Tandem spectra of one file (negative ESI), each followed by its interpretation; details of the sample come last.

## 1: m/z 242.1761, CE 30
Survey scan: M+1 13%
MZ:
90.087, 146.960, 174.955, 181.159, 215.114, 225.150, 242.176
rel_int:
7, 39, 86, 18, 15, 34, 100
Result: Tentative composition C13H24NO3-. The call may need more than this one scan. RT 22.2 min.

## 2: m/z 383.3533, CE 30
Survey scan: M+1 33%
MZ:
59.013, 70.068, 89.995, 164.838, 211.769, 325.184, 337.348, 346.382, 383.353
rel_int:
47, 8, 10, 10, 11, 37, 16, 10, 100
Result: The ion is C24H47O3-. RT 22.2 min.

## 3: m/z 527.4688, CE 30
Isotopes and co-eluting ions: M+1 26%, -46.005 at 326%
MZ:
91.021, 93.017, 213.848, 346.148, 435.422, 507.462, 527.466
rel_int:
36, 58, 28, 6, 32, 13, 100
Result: The ion is C32H63O5-. This ion alone may not settle the call. RT 22.2 min.

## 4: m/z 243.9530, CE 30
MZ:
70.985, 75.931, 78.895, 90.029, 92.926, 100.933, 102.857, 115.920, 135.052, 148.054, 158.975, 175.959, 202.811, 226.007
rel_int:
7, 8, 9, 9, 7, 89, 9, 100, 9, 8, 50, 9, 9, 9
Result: Likely inorganic or metal-containing ion. Confidence 0.80. RT 22.2 min.

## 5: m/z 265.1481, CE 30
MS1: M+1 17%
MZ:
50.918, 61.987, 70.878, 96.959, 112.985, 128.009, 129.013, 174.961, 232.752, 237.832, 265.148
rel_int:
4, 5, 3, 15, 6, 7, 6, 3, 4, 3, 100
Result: The ion is C12H25O4S-. RT 22.2 min.

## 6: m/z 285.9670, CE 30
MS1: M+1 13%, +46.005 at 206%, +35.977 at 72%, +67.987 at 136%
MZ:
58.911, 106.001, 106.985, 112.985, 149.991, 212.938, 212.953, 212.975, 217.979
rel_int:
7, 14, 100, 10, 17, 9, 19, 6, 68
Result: Likely inorganic or metal-containing ion. Confidence 0.80. RT 22.3 min.

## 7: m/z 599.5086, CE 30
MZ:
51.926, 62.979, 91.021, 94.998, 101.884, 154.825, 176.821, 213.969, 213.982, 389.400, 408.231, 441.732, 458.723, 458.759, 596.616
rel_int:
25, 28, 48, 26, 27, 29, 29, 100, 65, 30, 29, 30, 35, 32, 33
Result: Likely inorganic or metal-containing ion. Confidence 0.65. The spectrum may be mixed. RT 22.3 min.

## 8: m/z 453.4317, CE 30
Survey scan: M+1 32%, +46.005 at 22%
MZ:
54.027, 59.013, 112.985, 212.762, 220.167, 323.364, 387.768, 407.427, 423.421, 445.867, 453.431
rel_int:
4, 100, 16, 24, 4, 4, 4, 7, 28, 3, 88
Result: The ion is C29H57O3-. RT 22.3 min.

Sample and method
Instrument: Thermo Q Exactive HF-X Orbitrap
Method: reversed phase C30, polarity switching
Run type: pooled QC
Sample metadata: sec fraction: QC Pool; material: Blood (plasma); chromatography: Reversed phase; Thermo Accucore C30 (150 x 2.1 mm, 2.6 µm); sample source: Plasma VLDL Fraction
Data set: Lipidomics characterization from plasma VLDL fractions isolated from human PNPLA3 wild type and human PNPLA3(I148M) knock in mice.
